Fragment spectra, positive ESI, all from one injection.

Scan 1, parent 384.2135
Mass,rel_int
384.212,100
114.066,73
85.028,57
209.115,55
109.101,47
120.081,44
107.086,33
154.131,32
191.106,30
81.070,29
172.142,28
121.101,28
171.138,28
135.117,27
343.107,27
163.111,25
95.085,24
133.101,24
By mass alone: 171.138 C10H19O2+, 135.117 C10H15+, 133.101 C10H13+, 121.101 C9H13+, 120.081 C8H10N+, 114.066 C4H8N3O+, 109.101 C8H13+, 107.086 C8H11+, 95.085 C7H11+, 85.028 C4H5O2+, 81.070 C6H9+. Commonly read as 120.081 (phenylalanine immonium), though other structures fit. Eluted at 3.5 min.

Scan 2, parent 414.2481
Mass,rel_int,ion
414.249,100,precursor
175.112,26,C12H15O+
133.101,22,C10H13+
85.028,21,C4H5O2+
147.117,20,C11H15+
193.122,18,C12H17O2+
157.101,18,C12H13+
60.081,14,C3H10N+
91.054,9,C7H7+
237.147,8,C14H21O3+ (C7H15NO4 lost)
149.096,8,C10H13O+
319.153,8,C18H23O5+ (C3H13NO2 lost)
119.085,8,C9H11+
131.086,7,C10H11+
217.122,7,C14H17O2+ (C7H19NO5 lost)
144.102,7,C7H14NO2+
189.127,6,C13H17O+
171.117,5,C13H15+
Likely formula C21H35NO7 ([M+H]+, ion C21H36NO7+). (p = 0.89). Eluted at 3.5 min.

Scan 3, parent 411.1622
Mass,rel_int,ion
235.131,100,C12H20NaO3+ (C6H8O6 lost)
217.159,21,C15H21O+ (C3H7NaO8 lost)
235.166,17,C13H24NaO2+ (C5H4O7 lost)
217.143,14,C11H21O4+ (C7H7NaO5 lost)
135.117,12,C10H15+
153.128,10,C10H17O+
85.029,9,C4H5O2+
109.101,8,C8H13+
107.085,8,C8H11+
81.070,8,C6H9+
189.163,8,C14H21+
121.101,7,C9H13+
147.117,7,C11H15+
133.101,7,C10H13+
236.133,6,
217.033,6,C6H10NaO7+ (C12H18O2 lost)
119.085,6,C9H11+
95.085,6,C7H11+
Likely formula C18H28O9 ([M+Na]+, ion C18H28NaO9+). (p = 0.90). Eluted at 3.5 min.

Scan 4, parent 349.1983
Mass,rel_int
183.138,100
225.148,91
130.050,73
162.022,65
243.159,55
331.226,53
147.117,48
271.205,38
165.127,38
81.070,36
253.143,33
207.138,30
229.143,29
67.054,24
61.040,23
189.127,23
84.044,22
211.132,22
By mass alone: 165.127 C11H17O+, 147.117 C11H15+, 130.050 C5H8NO3+, 84.044 C4H6NO+, 81.070 C6H9+, 67.054 C5H7+. Commonly read as 84.044 (glutamate or glutamine fragment), though other structures fit. Eluted at 3.5 min.

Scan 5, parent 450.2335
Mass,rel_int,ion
221.154,100,C14H21O2+
203.143,64,C14H19O+
239.164,47,C14H23O3+
161.132,35,C12H17+
61.040,31,
135.117,28,C10H15+
195.138,27,C12H19O2+
119.085,25,C9H11+
123.080,24,C8H11O+
81.070,24,C6H9+
107.085,22,C8H11+
185.132,22,C14H17+
175.148,22,C13H19+
95.085,21,C7H11+
93.070,19,C7H9+
149.132,17,C11H17+
141.018,17,C6H5O4+
83.086,16,C6H11+
Tentative composition C20H36NO10+. (p = 0.51). Eluted at 3.5 min.

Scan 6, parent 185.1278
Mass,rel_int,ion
126.091,100,C7H12NO+ (C2H5NO lost)
125.107,27,C7H13N2+ (C2H4O2 lost)
84.960,23,
185.129,20,precursor
163.003,15,
143.118,12,C7H15N2O+ (C2H2O lost)
121.101,11,
107.085,11,C8H11+ (CH6N2O2 lost)
135.008,9,
93.070,9,C7H9+ (C2H8N2O2 lost)
69.070,9,C5H9+ (C4H8N2O2 lost)
98.060,8,C5H8NO+ (C4H9NO lost)
100.076,7,C5H10NO+ (C4H7NO lost)
139.111,7,
83.086,7,C6H11+ (C3H6N2O2 lost)
149.096,7,
116.997,7,
102.970,6,
Likely formula C9H16N2O2 ([M+H]+, ion C9H17N2O2+). (p = 0.85). Eluted at 3.5 min.
Ranked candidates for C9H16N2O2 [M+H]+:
  25% N-[3-(2-oxopyrrolidin-1-yl)propyl]acetamide, CC(=O)NCCCN1CCCC1=O
  75% other

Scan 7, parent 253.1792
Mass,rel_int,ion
217.122,100,
171.117,51,C13H15+ (C2H10O3 lost)
147.117,48,C11H15+ (C4H10O3 lost)
235.133,41,
189.127,36,C13H17O+ (C2H8O2 lost)
109.101,32,C8H13+ (C7H12O3 lost)
175.112,29,C12H15O+ (C3H10O2 lost)
133.065,28,C9H9O+ (C6H16O2 lost)
107.085,27,C8H11+ (C7H14O3 lost)
137.060,27,C8H9O2+ (C7H16O lost)
93.070,24,C7H9+ (C8H16O3 lost)
133.101,23,C10H13+ (C5H12O3 lost)
119.085,23,C9H11+ (C6H14O3 lost)
105.070,22,C8H9+ (C7H16O3 lost)
199.112,21,
81.070,21,C6H9+ (C9H16O3 lost)
195.101,20,C11H15O3+ (C4H10 lost)
193.122,19,C12H17O2+ (C3H8O lost)
Likely formula C15H24O3 ([M+H]+, ion C15H25O3+). (p = 0.81). Eluted at 3.6 min.

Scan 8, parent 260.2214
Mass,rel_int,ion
242.211,100,C14H28NO2+ (H2O lost)
224.201,84,C14H26NO+ (2 H2O lost)
260.222,48,precursor
61.040,31,
95.085,26,C7H11+ (C7H19NO3 lost)
81.070,24,C6H9+ (C8H21NO3 lost)
109.101,19,C8H13+ (C6H17NO3 lost)
133.101,18,C10H13+ (C4H17NO3 lost)
93.070,17,C7H9+ (C7H21NO3 lost)
107.085,16,C8H11+ (C6H19NO3 lost)
69.070,16,C5H9+ (C9H21NO3 lost)
119.086,15,C9H11+ (C5H19NO3 lost)
97.101,14,C7H13+ (C7H17NO3 lost)
67.055,14,C5H7+ (C9H23NO3 lost)
189.164,14,C14H21+ (H9NO3 lost)
121.101,13,C9H13+ (C5H17NO3 lost)
105.070,12,C8H9+ (C6H21NO3 lost)
147.117,12,C11H15+ (C3H15NO3 lost)
Tentative composition C14H30NO3+. (p = 0.84). Eluted at 3.6 min.

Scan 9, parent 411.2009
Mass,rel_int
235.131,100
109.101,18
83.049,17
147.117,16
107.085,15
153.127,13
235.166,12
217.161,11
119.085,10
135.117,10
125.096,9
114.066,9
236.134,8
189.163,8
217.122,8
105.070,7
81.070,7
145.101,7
Tentative composition C21H31O8+. Eluted at 3.6 min.

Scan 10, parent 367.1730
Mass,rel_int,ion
367.172,100,precursor
181.105,30,
275.125,30,C14H20NaO4+ (C3H8O3 lost)
180.102,28,
85.029,15,C4H5O2+
81.070,14,C6H9+
165.091,14,C10H13O2+
331.226,13,
313.179,12,
103.039,10,C4H7O3+
95.085,10,C7H11+
107.085,9,C8H11+
119.085,9,C9H11+
331.189,8,
133.101,8,C10H13+
93.070,8,C7H9+
145.101,8,C11H13+
163.070,8,
Tentative composition C17H28NaO7+. Another ion of the same compound would help confirm this. (p = 0.69). Eluted at 3.6 min.

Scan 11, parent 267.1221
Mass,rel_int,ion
165.055,100,C9H9O3+ (C5H10O2 lost)
207.101,89,C12H15O3+ (C2H4O2 lost)
203.106,64,C13H15O2+ (CH2O2 + H2O lost)
149.096,55,C10H13O+ (C4H6O4 lost)
267.122,40,precursor
104.053,38,
150.058,30,
221.117,29,C13H17O3+ (CH2O2 lost)
189.091,29,C12H13O2+ (C2H6O3 lost)
231.102,28,C14H15O3+ (2 H2O lost)
91.054,28,C7H7+ (C7H12O5 lost)
101.023,24,C4H5O3+ (C10H14O2 lost)
153.054,20,C8H9O3+ (C6H10O2 lost)
211.060,20,C10H11O5+ (C4H8 lost)
249.112,17,C14H17O4+ (H2O lost)
133.032,14,
220.097,14,
193.050,13,C10H9O4+ (C4H10O lost)
Tentative composition C14H19O5+. (p = 0.79). Eluted at 3.6 min.

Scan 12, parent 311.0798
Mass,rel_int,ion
85.028,100,C4H5O2+
311.080,73,precursor
156.077,62,C6H10N3O2+ (C6H5NO2S lost)
156.011,55,C6H6NO2S+ (C6H9N3O2 lost)
108.044,29,C6H6NO+
92.049,18,C6H6N+
245.103,15,C12H13N4O2+ (H2O2S lost)
218.023,9,C6H8N3O4S+ (C6H7N lost)
121.101,8,C9H13+ (C3H2N4O4S lost)
60.081,8,C3H10N+
79.054,8,C6H7+
251.128,7,
167.106,6,C10H15O2+ (C2N4O2S lost)
107.085,6,C8H11+
86.032,6,
149.096,5,C10H13O+ (C2H2N4O3S lost)
93.070,5,C7H9+
155.069,4,
Tentatively Sulfadimethoxine, COc1cc(NS(=O)(=O)c2ccc(N)cc2)nc(OC)n1 (C12H14N4O4S, [M+H]+). Likely class: Benzene and substituted derivatives. (p = 0.59). Eluted at 3.6 min.
Ranked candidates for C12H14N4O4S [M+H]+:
  59% Sulfadimethoxine, COc1cc(NS(=O)(=O)c2ccc(N)cc2)nc(OC)n1
  15% sulphamoprine, COc1cc(OC)nc(NS(=O)(=O)c2ccc(N)cc2)n1
  10% Sulfadoxine, COc1ncnc(NS(=O)(=O)c2ccc(N)cc2)c1OC
  16% other

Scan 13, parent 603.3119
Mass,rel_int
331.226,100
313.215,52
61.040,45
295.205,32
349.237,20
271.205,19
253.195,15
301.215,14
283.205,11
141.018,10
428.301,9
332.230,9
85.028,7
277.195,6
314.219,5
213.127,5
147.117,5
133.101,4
By mass alone: 85.028 C4H5O2+. Candidate ion formulas, none certain: C28H47N2O12+ 0.27. Eluted at 3.6 min.

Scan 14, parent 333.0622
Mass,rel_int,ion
137.096,100,C9H13O+ (C3HN4NaO3S lost)
333.063,97,precursor
85.028,83,C4H5O2+
119.085,80,C9H11+
201.112,63,
81.070,46,C6H9+
219.138,42,
95.086,41,C7H11+
135.117,34,
93.070,33,C7H9+
165.091,31,C10H13O2+ (C2HN4NaO2S lost)
107.086,31,C8H11+
109.101,28,C8H13+
273.134,28,
121.101,28,C9H13+
61.040,27,
122.027,26,C3H8NO2S+
133.101,26,C10H13+ (C2HN4NaO4S lost)
Tentatively Sulfadimethoxine, COc1cc(NS(=O)(=O)c2ccc(N)cc2)nc(OC)n1 (C12H14N4O4S, [M+Na]+). Likely class: Benzene and substituted derivatives. Another ion of the same compound would help confirm this. (p = 0.55). Eluted at 3.6 min.

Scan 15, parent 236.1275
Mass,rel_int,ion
72.081,100,C4H10N+ (C9H8O3 lost)
91.054,48,C7H7+ (C6H11NO3 lost)
118.086,40,C5H12NO2+ (C8H6O lost)
190.122,20,C12H16NO+ (CH2O2 lost)
217.122,9,
219.138,6,
189.127,6,
135.080,6,C9H11O+ (C4H7NO2 lost)
171.117,5,
93.070,5,C7H9+ (C6H9NO3 lost)
201.127,5,
173.132,4,
121.065,4,C8H9O+ (C5H9NO2 lost)
81.070,4,C6H9+ (C7H9NO3 lost)
55.055,4,C4H7+ (C9H11NO3 lost)
Tentatively phenylacetylvaline, CC(C)C(NC(=O)Cc1ccccc1)C(=O)O (C13H17NO3, [M+H]+). Likely class: Carboxylic acids and derivatives. (p = 0.70). Eluted at 3.6 min.
Ranked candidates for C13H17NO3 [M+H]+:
  70% phenylacetylvaline, CC(C)C(NC(=O)Cc1ccccc1)C(=O)O
  30% other

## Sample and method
Species: Homo sapiens
Acquired on: Q Exactive
Study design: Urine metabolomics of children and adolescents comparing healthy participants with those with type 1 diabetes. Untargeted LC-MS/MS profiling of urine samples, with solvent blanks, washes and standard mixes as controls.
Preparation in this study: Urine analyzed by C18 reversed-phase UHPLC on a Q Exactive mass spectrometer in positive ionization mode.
Clinical group: healthy
Material: urine
Method: C18 RP-UHPLC positive mode, Q Exactive
Data set: SEED Grants - - Urine
